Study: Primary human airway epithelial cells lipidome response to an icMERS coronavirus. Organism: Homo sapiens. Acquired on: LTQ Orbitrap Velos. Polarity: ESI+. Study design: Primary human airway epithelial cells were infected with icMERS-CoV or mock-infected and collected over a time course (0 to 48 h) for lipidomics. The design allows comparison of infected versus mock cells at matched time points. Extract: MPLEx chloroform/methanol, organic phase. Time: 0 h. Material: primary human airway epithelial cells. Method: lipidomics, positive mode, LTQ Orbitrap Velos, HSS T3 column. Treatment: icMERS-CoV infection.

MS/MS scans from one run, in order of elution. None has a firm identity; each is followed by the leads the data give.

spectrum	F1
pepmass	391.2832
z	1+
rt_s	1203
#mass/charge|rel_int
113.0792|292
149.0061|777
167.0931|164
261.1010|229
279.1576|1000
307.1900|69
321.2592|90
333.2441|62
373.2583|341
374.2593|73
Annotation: Tentative composition C24H39O4+. Much of the strong signal is not assigned to this ion.

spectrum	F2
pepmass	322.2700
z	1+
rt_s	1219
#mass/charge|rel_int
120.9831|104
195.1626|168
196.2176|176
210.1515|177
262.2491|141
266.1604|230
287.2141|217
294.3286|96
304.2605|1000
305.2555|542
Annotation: Mass differences fit H2O to 304.2605, C2H4O2 to 262.2491. No formula scored well. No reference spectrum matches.

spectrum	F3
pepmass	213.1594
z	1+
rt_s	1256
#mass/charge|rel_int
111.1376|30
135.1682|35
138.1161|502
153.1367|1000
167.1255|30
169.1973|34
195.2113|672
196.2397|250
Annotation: The ion is C11H21N2O2+. This scan alone may not settle the call. Much of the strong signal is not assigned to this ion.
